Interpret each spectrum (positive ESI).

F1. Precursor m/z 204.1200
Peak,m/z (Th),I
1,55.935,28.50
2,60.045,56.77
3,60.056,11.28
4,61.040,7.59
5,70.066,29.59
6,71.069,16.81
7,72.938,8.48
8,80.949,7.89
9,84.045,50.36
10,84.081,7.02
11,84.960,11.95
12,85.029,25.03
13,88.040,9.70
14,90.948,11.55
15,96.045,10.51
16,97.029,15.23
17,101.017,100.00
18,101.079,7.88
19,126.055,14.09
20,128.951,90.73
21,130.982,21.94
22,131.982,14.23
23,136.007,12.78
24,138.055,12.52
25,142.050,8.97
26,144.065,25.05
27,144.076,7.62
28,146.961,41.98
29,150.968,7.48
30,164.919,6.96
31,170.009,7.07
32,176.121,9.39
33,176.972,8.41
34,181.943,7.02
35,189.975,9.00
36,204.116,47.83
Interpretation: Reads as inorganic or metal-containing ion. This scan alone may not settle the call. Observed at 0.4 min.

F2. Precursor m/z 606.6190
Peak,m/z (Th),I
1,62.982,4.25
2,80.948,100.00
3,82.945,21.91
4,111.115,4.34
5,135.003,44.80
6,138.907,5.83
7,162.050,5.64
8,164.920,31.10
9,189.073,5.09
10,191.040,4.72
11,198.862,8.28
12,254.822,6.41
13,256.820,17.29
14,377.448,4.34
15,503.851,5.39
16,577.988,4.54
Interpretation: Reads as inorganic or metal-containing ion. Observed at 0.4 min.

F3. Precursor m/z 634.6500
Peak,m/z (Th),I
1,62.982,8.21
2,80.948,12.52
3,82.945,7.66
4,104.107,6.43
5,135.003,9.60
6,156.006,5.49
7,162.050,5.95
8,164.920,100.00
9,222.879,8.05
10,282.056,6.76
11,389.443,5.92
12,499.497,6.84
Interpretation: Reads as inorganic or metal-containing ion. This scan alone may not settle the call. Observed at 0.4 min.

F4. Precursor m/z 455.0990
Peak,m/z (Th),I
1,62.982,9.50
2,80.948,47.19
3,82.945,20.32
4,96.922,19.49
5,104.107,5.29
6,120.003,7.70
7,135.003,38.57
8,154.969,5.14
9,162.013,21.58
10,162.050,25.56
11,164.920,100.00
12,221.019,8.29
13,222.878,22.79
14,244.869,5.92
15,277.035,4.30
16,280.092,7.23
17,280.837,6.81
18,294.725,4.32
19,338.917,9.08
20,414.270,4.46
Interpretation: Reads as inorganic or metal-containing ion. This scan alone may not settle the call. Observed at 0.4 min.

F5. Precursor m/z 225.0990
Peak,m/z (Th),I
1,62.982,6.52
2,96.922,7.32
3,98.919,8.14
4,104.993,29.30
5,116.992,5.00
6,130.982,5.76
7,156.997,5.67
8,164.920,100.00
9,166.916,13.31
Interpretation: Reads as inorganic or metal-containing ion. This scan alone may not settle the call. Observed at 0.4 min.

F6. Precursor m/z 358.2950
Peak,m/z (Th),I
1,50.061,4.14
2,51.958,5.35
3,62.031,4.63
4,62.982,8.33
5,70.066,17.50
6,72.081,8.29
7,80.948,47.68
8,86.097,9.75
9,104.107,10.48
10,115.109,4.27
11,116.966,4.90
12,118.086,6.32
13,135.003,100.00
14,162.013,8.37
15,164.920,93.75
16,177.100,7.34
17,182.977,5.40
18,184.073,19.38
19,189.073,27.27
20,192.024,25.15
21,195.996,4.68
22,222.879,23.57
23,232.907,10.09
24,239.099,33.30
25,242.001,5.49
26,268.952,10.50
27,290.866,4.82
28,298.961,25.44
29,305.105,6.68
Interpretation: Tentative composition C20H40NO4+. The call may need more than this one scan. Much of the strong signal is not assigned to this ion. Observed at 0.4 min.

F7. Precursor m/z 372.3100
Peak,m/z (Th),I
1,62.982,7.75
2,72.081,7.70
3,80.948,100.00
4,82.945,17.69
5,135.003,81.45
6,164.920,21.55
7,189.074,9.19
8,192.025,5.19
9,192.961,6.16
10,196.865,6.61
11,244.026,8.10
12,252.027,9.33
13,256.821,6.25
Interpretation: Tentative composition C21H42NO4+. This scan alone may not settle the call. Much of the strong signal is not assigned to this ion. Observed at 0.4 min.

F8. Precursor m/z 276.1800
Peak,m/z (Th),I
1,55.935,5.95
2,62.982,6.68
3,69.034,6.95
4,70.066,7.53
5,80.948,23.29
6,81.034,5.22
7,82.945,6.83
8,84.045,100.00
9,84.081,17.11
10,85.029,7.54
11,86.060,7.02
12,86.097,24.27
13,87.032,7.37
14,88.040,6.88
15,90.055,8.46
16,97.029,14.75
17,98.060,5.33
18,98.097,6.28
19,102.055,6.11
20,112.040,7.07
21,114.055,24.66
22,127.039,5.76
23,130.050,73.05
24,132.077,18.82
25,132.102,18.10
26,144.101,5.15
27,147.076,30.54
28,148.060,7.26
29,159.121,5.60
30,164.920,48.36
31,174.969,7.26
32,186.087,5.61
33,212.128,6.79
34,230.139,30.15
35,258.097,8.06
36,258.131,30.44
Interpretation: Reads as inorganic or metal-containing ion. This scan alone may not settle the call. Observed at 0.4 min.

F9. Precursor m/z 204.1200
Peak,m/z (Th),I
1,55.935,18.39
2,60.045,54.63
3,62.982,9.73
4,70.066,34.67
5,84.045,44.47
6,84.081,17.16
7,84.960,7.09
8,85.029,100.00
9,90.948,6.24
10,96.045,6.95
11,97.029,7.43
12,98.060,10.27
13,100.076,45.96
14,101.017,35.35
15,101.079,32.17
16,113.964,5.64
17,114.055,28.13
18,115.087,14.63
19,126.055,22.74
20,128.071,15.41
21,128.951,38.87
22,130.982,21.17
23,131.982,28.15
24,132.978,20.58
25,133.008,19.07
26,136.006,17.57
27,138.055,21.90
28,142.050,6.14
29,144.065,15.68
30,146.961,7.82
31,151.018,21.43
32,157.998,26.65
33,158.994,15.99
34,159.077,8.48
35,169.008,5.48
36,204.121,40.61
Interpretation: Reads as inorganic or metal-containing ion. This scan alone may not settle the call. Observed at 0.4 min.

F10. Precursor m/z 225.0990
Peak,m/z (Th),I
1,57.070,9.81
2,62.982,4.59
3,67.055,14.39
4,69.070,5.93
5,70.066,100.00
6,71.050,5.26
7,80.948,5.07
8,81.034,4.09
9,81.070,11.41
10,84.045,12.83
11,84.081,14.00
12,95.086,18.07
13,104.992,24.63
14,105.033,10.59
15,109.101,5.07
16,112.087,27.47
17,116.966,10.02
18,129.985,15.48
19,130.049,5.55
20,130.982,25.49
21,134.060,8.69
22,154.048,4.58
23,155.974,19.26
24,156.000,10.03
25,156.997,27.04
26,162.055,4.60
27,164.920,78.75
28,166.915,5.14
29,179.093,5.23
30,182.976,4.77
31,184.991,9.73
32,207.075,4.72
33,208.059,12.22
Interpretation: Reads as inorganic or metal-containing ion. This scan alone may not settle the call. Observed at 0.4 min.

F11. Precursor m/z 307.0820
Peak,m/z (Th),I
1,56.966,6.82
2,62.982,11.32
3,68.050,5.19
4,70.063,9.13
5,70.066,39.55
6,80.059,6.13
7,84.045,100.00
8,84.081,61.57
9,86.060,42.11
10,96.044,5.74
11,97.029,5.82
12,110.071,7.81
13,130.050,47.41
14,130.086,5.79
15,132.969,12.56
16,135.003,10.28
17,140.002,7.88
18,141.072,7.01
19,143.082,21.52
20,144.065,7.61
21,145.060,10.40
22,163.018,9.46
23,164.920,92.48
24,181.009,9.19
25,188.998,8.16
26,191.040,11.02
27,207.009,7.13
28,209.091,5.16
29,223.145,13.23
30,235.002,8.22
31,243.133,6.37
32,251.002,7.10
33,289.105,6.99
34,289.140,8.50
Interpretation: Fragments with one fitting formula: 145.060 C5H9N2O3+, 130.050 C5H8NO3+, 86.060 C4H8NO+, 84.081 C5H10N+, 84.045 C4H6NO+, 70.066 C4H8N+, 68.050 C4H6N+. No confident formula. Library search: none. Observed at 0.4 min.

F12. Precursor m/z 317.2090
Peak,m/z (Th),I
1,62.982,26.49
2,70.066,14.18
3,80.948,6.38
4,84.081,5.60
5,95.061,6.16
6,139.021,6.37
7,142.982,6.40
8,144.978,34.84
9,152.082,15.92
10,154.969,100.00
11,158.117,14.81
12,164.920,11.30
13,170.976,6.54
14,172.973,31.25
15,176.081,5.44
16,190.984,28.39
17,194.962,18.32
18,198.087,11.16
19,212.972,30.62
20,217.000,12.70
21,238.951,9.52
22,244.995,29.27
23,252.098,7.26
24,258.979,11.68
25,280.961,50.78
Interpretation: Fragments with one fitting formula: 95.061 C5H7N2+, 84.081 C5H10N+, 70.066 C4H8N+. No confident formula. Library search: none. Observed at 0.4 min.

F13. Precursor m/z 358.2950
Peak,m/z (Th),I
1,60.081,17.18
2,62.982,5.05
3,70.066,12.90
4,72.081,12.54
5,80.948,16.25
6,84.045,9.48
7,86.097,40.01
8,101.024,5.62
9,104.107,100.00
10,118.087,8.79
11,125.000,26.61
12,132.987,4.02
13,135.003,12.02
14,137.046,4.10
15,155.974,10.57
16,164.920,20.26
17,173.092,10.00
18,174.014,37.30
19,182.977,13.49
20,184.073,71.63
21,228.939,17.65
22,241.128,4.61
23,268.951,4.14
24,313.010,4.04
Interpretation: Fragments with one fitting formula: 118.087 C5H12NO2+, 104.107 C5H14NO+, 101.024 C4H5O3+, 86.097 C5H12N+, 84.045 C4H6NO+, 72.081 C4H10N+, 70.066 C4H8N+, 60.081 C3H10N+. No confident formula. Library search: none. Observed at 0.4 min.

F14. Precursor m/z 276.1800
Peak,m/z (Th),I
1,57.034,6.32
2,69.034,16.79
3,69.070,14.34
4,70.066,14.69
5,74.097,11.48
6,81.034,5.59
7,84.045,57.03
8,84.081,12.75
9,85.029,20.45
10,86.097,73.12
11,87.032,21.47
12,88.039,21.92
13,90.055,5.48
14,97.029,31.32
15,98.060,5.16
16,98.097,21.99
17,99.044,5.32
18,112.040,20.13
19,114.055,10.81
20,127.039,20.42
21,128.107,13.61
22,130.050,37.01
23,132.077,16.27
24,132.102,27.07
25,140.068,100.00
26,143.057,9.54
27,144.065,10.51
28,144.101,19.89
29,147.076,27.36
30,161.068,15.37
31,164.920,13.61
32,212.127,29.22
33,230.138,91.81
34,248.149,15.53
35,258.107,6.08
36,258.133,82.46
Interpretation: Reads as inorganic or metal-containing ion. This scan alone may not settle the call. Observed at 0.4 min.

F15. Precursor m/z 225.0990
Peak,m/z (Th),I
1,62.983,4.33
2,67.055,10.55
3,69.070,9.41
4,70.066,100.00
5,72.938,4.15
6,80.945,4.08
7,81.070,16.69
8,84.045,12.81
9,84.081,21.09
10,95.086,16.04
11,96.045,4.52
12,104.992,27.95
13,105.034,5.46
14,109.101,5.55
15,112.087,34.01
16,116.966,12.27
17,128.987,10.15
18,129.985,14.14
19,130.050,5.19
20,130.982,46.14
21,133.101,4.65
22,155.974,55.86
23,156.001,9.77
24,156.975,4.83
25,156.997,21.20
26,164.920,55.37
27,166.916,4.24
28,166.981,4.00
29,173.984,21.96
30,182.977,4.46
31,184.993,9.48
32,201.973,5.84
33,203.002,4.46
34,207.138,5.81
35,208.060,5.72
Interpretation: Reads as inorganic or metal-containing ion. This scan alone may not settle the call. Observed at 0.5 min.

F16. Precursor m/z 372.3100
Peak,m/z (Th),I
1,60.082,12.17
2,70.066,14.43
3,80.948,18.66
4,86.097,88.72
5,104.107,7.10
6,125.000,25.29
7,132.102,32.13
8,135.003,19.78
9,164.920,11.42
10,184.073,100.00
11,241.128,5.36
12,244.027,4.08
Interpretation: Fragments with one fitting formula: 104.107 C5H14NO+, 86.097 C5H12N+, 70.066 C4H8N+, 60.082 C3H10N+. No confident formula. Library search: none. Observed at 0.5 min.

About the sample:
Instrument: Q Exactive
Preparation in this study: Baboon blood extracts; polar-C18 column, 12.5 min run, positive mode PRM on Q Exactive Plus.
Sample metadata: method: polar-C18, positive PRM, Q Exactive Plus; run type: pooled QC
Title: Massive UTEP BB Pos PRM 04192019
